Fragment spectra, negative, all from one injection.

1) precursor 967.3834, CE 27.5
71.0138	22	C3H3O2-
85.0297	6	C4H5O2-
89.0244	16	C3H5O3-
101.0244	12	C4H5O3-
113.0246	9	C5H5O3-
119.0350	6	C4H7O4-
122.0614	14	C7H8NO-
134.0612	36	C8H8NO-
152.0718	7	C8H10NO2-
279.1137	11	C17H15N2O2-
755.2959	9
773.3040	44
774.3056	8
787.3190	63
788.3233	14
805.3296	100
806.3329	20
847.3424	9
Interpretation: Likely formula C47H60N4O18 ([M-H]-, ion C47H59N4O18-). Class: Tetrapyrroles and derivatives.

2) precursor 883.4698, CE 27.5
71.0138	16	C3H3O2-
83.0139	5	C4H3O2-
87.0088	35	C3H3O3-
111.0088	5	C5H3O3-
115.0037	52	C4H3O4-
139.0037	6
157.0141	8	C6H5O5-
175.0247	100	C6H7O6-
277.2171	14	C18H29O2-
765.4406	5
Interpretation: Tentative composition C45H71O17-.

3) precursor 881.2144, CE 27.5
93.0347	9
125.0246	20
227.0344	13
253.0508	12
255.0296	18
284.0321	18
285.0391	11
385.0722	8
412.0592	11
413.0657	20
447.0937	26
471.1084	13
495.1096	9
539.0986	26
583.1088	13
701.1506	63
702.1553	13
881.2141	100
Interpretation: Precursor loses C6H12O6 to 701.1506. Small ions: 125.0246 C6H5O3-, 93.0347 C6H5O-.

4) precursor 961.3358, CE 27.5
71.0138	24	C3H3O2-
85.0296	6	C4H5O2-
87.0088	43	C3H3O3-
101.0244	5	C4H5O3-
113.0245	4	C5H5O3-
115.0037	53	C4H3O4-
134.0611	6	C8H8NO-
175.0247	100	C6H7O6-
720.2410	7	C36H38N3O13-
753.2781	5
785.3031	21
786.3073	4
Interpretation: Tentative composition C47H53N4O18-.

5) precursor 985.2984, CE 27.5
71.0138	7	C3H3O2-
91.0554	10	C7H7-
113.0244	5	C5H5O3-
115.0554	24	C9H7-
117.0711	55	C9H9-
133.0661	8	C9H9O-
143.0350	6	C6H7O4-
161.0608	100	C10H9O2-
163.0399	5	C9H7O3-
185.0454	10	C8H9O5-
187.0401	54	C11H7O3-
205.0506	62	C11H9O4-
223.0611	13	C11H11O5-
265.0717	7	C13H13O6-
451.1244	7	C21H23O11-
511.1459	17	C23H27O13-
717.2044	20	C34H37O17-
879.2557	10
Interpretation: Likely formula C47H54O23 ([M-H]-, ion C47H53O23-).

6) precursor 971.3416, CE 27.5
71.0138	14	C3H3O2-
73.0295	10	C3H5O2-
101.0245	11	C4H5O3-
109.0660	7	C7H9O-
113.0246	7	C5H5O3-
123.0453	23	C7H7O2-
127.0766	28	C7H11O2-
138.0324	8
149.0244	10	C8H5O3-
150.0323	44	C8H6O3-•
153.0558	100	C8H9O3-
165.0557	39	C9H9O3-
171.0664	16	C8H11O4-
195.0662	30	C10H11O4-
439.1609	69	C21H27O10-
481.1719	7	C23H29O11-
703.2452	39	C31H43O18-
704.2501	5
Interpretation: Tentatively CC(=O)OCC1OC(OC(CC(=O)OCc2ccc(OC3OC(CO)C(O)C(O)C3O)cc2)(CC(C)C)C(=O)OCc2ccc(OC3OC(CO)C(O)C(O)C3O)cc2)C(O)C(OC(C)=O)C1O or a related isomer (C44H60O24, [M-H]-). Class: Organooxygen compounds.
Chance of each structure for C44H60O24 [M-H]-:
CC(=O)OCC1OC(OC(CC(=O)OCc2ccc(OC3OC(CO)C(O)C(O)C3O)cc2)(CC(C)C)C(=O)OCc2ccc(OC3OC(CO)C(O)C(O)C3O)cc2)C(O)C(OC(C)=O)C1O: 32%
CCC(C)C(CC(=O)OCc1ccc(OC2OC(CO)C(O)C(O)C2O)cc1)(OC1OC(COC(C)=O)C(O)C(OC(C)=O)C1O)C(=O)OCc1ccc(OC2OC(CO)C(O)C(O)C2O)cc1: 5%
other: 63%

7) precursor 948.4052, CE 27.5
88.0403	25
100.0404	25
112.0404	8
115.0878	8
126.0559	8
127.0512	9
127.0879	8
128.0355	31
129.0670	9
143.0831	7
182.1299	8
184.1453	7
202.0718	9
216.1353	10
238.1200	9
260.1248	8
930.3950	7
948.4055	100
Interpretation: Precursor loses H2O to 930.3950. Small ions: 143.0831 C6H11N2O2-, 129.0670 C5H9N2O2-, 128.0355 C5H6NO3-, 127.0879 C6H11N2O-, 127.0512 C5H7N2O2-, 126.0559 C6H8NO2-, 115.0878 C5H11N2O-, 112.0404 C5H6NO2-, 100.0404 C4H6NO2-, 88.0403 C3H6NO2-.

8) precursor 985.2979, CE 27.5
85.0295	6	C4H5O2-
91.0553	6	C7H7-
115.0554	75	C9H7-
117.0711	25	C9H9-
123.0451	9	C7H7O2-
125.0245	8	C6H5O3-
143.0352	9	C6H7O4-
143.0501	5	C10H7O-
161.0608	68	C10H9O2-
185.0454	12	C8H9O5-
187.0400	100	C11H7O3-
188.0429	5
205.0506	17	C11H9O4-
223.0609	8	C11H11O5-
323.1134	13
345.1191	5	C15H21O9-
473.1450	29
779.2403	9	C36H43O19-
Interpretation: Likely formula C47H54O23 ([M-H]-, ion C47H53O23-).

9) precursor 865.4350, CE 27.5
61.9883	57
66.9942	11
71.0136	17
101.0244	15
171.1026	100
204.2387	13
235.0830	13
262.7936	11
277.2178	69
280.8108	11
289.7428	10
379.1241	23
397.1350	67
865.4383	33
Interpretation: Small ions: 101.0244 C4H5O3-, 71.0136 C3H3O2-.

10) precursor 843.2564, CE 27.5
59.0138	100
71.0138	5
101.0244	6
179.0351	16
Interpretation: Small ions: 101.0244 C4H5O3-, 59.0138 C2H3O2-.

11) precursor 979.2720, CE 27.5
123.0089	5
124.0167	13	C6H4O3-•
125.0245	50	C6H5O3-
149.9959	26
168.0064	62	C7H4O5-•
169.0143	6	C7H5O5-
256.0744	5
313.0566	9	C13H13O9-
331.0670	100	C13H15O10-
332.0708	5
399.0567	19	C16H15O12-
979.2720	18	C44H51O25- precursor
Interpretation: Tentative composition C44H51O25-.

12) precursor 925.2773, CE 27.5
91.0553	6	C7H7-
115.0553	58	C9H7-
117.0710	11	C9H9-
123.0452	22	C7H7O2-
133.0660	4	C9H9O-
143.0503	5	C10H7O-
161.0607	24	C10H9O2-
163.0401	14	C9H7O3-
187.0400	100	C11H7O3-
188.0435	5
205.0504	8	C11H9O4-
285.0980	6	C13H17O7-
473.1450	19
491.1562	14	C24H27O11-
Interpretation: Likely formula C45H50O21 ([M-H]-, ion C45H49O21-).

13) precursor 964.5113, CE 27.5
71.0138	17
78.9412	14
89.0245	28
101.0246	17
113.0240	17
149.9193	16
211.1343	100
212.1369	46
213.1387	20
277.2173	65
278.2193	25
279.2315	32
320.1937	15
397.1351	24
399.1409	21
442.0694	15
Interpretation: Small ions: 101.0246 C4H5O3-, 89.0245 C3H5O3-, 71.0138 C3H3O2-. Commonly read as 89.0245 (lactate), though other structures fit.

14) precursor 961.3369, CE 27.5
71.0138	22	C3H3O2-
87.0088	50	C3H3O3-
115.0038	62	C4H3O4-
134.0613	7	C8H8NO-
139.0037	4
157.0141	5	C6H5O5-
175.0247	100	C6H7O6-
720.2416	7	C36H38N3O13-
753.2784	5
785.3039	15
825.2993	10
Interpretation: Tentative composition C47H53N4O18-.

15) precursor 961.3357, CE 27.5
71.0138	36	C3H3O2-
73.0295	6	C3H5O2-
83.0138	6	C4H3O2-
85.0295	10	C4H5O2-
87.0088	44	C3H3O3-
89.0244	8	C3H5O3-
101.0245	13	C4H5O3-
113.0245	8	C5H5O3-
115.0037	53	C4H3O4-
134.0612	6	C8H8NO-
175.0247	100	C6H7O6-
720.2421	6	C36H38N3O13-
785.3035	20
Interpretation: Tentative composition C47H53N4O18-.

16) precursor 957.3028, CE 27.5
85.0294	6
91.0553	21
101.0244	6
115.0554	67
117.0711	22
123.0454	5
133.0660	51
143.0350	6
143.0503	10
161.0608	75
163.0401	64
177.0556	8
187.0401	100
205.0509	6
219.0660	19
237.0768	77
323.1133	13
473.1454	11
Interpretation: Small ions: 143.0503 C10H7O-, 123.0454 C7H7O2-, 117.0711 C9H9-, 115.0554 C9H7-, 101.0244 C4H5O3-, 91.0553 C7H7-, 85.0294 C4H5O2-.

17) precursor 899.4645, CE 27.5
71.0138	22	C3H3O2-
72.9930	6	C2HO3-
75.0087	27	C2H3O3-
85.0296	8	C4H5O2-
87.0088	39	C3H3O3-
113.0244	5	C5H5O3-
115.0038	62	C4H3O4-
127.0401	5	C6H7O3-
171.1027	30	C9H15O3-
175.0247	100	C6H7O6-
197.1183	13	C11H17O3-
253.0929	5	C9H17O8-
277.2173	27	C18H29O2-
285.1339	9
521.2256	5	C23H37O13-
781.4381	27	C41H65O14-
782.4438	5
821.4370	5	C43H65O15- (C2H6O3 lost)
Interpretation: Tentative composition C45H71O18-.

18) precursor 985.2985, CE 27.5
71.0138	5	C3H3O2-
85.0297	5	C4H5O2-
91.0553	8	C7H7-
101.0243	5	C4H5O3-
115.0554	12	C9H7-
117.0711	54	C9H9-
123.0453	23	C7H7O2-
161.0608	100	C10H9O2-
162.0639	4
163.0402	8	C9H7O3-
187.0400	31	C11H7O3-
205.0505	76	C11H9O4-
491.1558	8	C24H27O11-
985.2972	16	C47H53O23- precursor
Interpretation: Likely formula C47H54O23 ([M-H]-, ion C47H53O23-).

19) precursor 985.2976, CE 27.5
115.0553	73	C9H7-
117.0710	15	C9H9-
133.0658	5	C9H9O-
143.0503	6	C10H7O-
161.0607	40	C10H9O2-
185.0454	7	C8H9O5-
187.0399	100	C11H7O3-
188.0433	4
205.0504	17	C11H9O4-
223.0609	9	C11H11O5-
473.1448	32
Interpretation: Likely formula C47H54O23 ([M-H]-, ion C47H53O23-).

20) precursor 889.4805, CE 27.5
71.0138	18	C3H3O2-
87.0088	5	C3H3O3-
89.0244	14	C3H5O3-
101.0244	13	C4H5O3-
113.0245	9	C5H5O3-
125.0247	7	C6H5O3-
161.0461	4	C6H9O5-
171.1027	100	C9H15O3-
235.0820	6	C9H15O7-
277.2171	69	C18H29O2-
278.2208	5
379.1248	14	C15H23O11-
397.1349	46
415.1450	9
Interpretation: Tentative composition C44H73O18-.

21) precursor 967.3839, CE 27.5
71.0138	23	C3H3O2-
85.0296	7	C4H5O2-
89.0245	16	C3H5O3-
101.0244	12	C4H5O3-
113.0246	9	C5H5O3-
122.0614	15	C7H8NO-
134.0613	33	C8H8NO-
152.0717	7	C8H10NO2-
265.0983	7	C16H13N2O2-
279.1136	13
755.2912	7	C34H47N2O17-
773.3041	44
774.3085	9
787.3201	59
788.3264	12
805.3301	100
806.3341	18
847.3387	9
Interpretation: Likely formula C47H60N4O18 ([M-H]-, ion C47H59N4O18-). Class: Tetrapyrroles and derivatives.

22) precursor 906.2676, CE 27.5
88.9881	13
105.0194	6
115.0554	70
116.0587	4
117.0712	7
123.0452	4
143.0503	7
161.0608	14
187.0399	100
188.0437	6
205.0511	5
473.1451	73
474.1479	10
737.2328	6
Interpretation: Small ions: 143.0503 C10H7O-, 117.0712 C9H9-, 115.0554 C9H7-, 105.0194 C3H5O4-.

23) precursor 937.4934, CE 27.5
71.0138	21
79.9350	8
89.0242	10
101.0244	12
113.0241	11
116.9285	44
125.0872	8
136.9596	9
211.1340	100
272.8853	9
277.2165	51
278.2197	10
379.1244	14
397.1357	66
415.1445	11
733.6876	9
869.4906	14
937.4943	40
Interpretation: Small ions: 101.0244 C4H5O3-, 89.0242 C3H5O3-, 71.0138 C3H3O2-.

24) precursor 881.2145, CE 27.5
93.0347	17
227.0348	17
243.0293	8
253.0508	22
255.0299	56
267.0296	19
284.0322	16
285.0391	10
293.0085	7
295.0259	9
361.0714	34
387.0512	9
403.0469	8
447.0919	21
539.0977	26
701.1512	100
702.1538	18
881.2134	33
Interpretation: Precursor loses C6H12O6 to 701.1512. Small ions: 93.0347 C6H5O-. Commonly read as 93.0347 (phenolate), though other structures fit.

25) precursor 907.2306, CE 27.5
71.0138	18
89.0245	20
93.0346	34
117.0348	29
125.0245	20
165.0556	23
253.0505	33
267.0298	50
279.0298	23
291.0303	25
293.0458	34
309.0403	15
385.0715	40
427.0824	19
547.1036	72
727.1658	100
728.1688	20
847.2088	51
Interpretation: Small ions: 125.0245 C6H5O3-, 93.0346 C6H5O-, 89.0245 C3H5O3-, 71.0138 C3H3O2-. Commonly read as 93.0346 (phenolate), 89.0245 (lactate), though other structures fit.

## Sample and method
Species named by the depositors: Arundina graminifolia
Instrument: Q Exactive
Dataset: Reference metabolome of Arundina graminifolia, several tissues, redundant spectra removed
